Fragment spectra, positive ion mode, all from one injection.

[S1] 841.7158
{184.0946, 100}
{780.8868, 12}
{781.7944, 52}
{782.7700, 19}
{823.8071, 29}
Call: Best ion formula, uncertain: C49H98N2O6P+. This scan alone may not settle the call. Elutes at 1463 s.

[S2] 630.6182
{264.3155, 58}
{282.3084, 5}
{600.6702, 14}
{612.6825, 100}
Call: Ion formula C42H80NO2+; adduct and structure open. This scan alone may not settle the call. Much of the strong signal is not assigned to this ion. Elutes at 1469 s.

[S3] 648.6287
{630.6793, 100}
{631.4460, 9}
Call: Ion formula C42H82NO3+; adduct and structure open. This scan alone may not settle the call. Much of the strong signal is not assigned to this ion. Elutes at 1470 s.

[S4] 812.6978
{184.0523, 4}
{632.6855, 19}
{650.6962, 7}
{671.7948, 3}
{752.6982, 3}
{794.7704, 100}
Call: Best ion formula, uncertain: C48H94NO8+. Much of the strong signal is not assigned to this ion. Elutes at 1474 s.

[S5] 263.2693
{132.1379, 100} (C7H18NO+ loss of C7H17NO)
{245.1554, 8}
Call: Best ion formula, uncertain: C14H35N2O2+. This scan alone may not settle the call. Elutes at 1477 s.

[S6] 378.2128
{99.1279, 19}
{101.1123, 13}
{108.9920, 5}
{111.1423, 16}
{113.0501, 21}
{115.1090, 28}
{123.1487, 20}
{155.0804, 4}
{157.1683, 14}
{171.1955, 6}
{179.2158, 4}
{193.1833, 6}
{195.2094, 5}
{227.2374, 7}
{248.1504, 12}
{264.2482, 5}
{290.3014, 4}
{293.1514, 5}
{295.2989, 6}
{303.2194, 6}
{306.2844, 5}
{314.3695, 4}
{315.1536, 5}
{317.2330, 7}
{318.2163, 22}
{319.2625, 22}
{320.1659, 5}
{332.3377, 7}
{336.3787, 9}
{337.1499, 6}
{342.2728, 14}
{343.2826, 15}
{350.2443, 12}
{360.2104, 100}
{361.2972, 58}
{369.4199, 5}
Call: Best ion formula, uncertain: C17H32NO8+. This scan alone may not settle the call. Elutes at 1479 s.

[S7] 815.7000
{184.0842, 100} (C8H12N2O3+•)
{653.8043, 4}
{797.7689, 24}
{815.7047, 24} (C47H96N2O6P+ precursor)
Call: Tentatively the lipid SM 42:1;O2 (C47H96N2O6P, [M]+). Elutes at 1482 s.

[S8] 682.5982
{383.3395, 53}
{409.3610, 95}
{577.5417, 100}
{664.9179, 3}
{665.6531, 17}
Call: Ion formula C41H80NO6+; adduct and structure open. This scan alone may not settle the call. Elutes at 1488 s.

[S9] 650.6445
{266.2847, 17} (C18H36N+)
{268.3004, 3}
{284.2954, 34} (C18H38NO+)
{300.2903, 4}
{302.3057, 8} (C18H40NO2+)
{366.3737, 3}
{614.6243, 7} (C42H80NO+ loss of 2 H2O)
{632.6351, 100} (C42H82NO2+ loss of H2O)
{650.6454, 14} (C42H84NO3+ precursor)
Call: Tentatively the lipid Cer 42:1;O2 (C42H83NO3, [M+H]+). Elutes at 1488 s.

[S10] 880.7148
{184.0387, 100} (C11H6NO2+)
{594.5485, 4} (C37H72NO4+)
{597.5404, 9}
{598.5456, 5}
{607.6492, 4}
{820.7604, 21}
{821.7378, 12}
{861.9615, 5}
{862.8389, 6}
Call: Probably PC O-44:4, C52H98NO7P, as [M+H]+. This scan alone may not settle the call. Elutes at 1494 s.

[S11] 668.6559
{95.0853, 4}
{109.1012, 4}
{252.2691, 6} (C17H34N+)
{264.2688, 47} (C18H34N+)
{265.2528, 17} (C18H33O+)
{282.2795, 70} (C18H36NO+)
{283.2635, 71} (C18H35O2+)
{300.2900, 70} (C18H38NO2+)
{311.2947, 75} (C20H39O2+)
{318.3005, 25} (C18H40NO3+)
{368.3891, 22} (C24H50NO+)
{632.6349, 26} (C42H82NO2+ loss of 2 H2O)
{650.6450, 100} (C42H84NO3+ loss of H2O)
Call: Probably Cer 42:0;O3, C42H85NO4, as [M+H]+. Elutes at 1494 s.

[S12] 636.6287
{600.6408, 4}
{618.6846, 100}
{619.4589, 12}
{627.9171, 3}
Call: Ion formula C41H82NO3+; adduct and structure open. This scan alone may not settle the call. Much of the strong signal is not assigned to this ion. Elutes at 1497 s.

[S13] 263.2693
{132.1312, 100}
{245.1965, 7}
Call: Best ion formula, uncertain: C14H35N2O2+. This scan alone may not settle the call. Much of the strong signal is not assigned to this ion. Elutes at 1500 s.

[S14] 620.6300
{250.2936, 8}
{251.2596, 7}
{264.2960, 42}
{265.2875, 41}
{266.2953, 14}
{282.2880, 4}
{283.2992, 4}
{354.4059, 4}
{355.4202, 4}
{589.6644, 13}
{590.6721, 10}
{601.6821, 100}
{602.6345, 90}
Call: Likely inorganic or metal-containing ion. This scan alone may not settle the call. Elutes at 1501 s.

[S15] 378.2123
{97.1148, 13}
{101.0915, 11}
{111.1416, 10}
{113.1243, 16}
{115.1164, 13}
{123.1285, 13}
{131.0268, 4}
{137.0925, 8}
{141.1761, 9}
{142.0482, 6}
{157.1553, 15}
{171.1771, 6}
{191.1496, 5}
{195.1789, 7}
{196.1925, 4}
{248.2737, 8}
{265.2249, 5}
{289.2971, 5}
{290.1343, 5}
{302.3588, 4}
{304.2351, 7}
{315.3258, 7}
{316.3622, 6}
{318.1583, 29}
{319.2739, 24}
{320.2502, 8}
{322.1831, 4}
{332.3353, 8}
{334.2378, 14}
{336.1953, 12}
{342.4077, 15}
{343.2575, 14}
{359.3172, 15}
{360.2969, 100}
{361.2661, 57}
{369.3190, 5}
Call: Best ion formula, uncertain: C17H32NO8+. This scan alone may not settle the call. Elutes at 1502 s.

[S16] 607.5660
{95.0854, 32} (C7H11+)
{96.0887, 1}
{97.1011, 17} (C7H13+)
{109.1012, 24} (C8H13+)
{110.1045, 1}
{111.1168, 10} (C8H15+)
{123.1170, 15} (C9H15+)
{124.1203, 1}
{125.1326, 2} (C9H17+)
{137.1328, 8} (C10H17+)
{151.1483, 3} (C11H19+)
{165.1641, 2} (C12H21+)
{179.1799, 1} (C13H23+)
{193.1953, 1} (C14H25+)
{249.2581, 5} (C18H33+)
{267.2686, 15} (C18H35O+)
{268.2724, 2}
{495.2665, 1}
{607.5665, 100} (C39H75O4+ precursor)
Call: Ion formula C39H75O4+; adduct and structure open. Class: Glycerolipids. Elutes at 1503 s.

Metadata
Acquired on: LTQ Velos ETD
Sample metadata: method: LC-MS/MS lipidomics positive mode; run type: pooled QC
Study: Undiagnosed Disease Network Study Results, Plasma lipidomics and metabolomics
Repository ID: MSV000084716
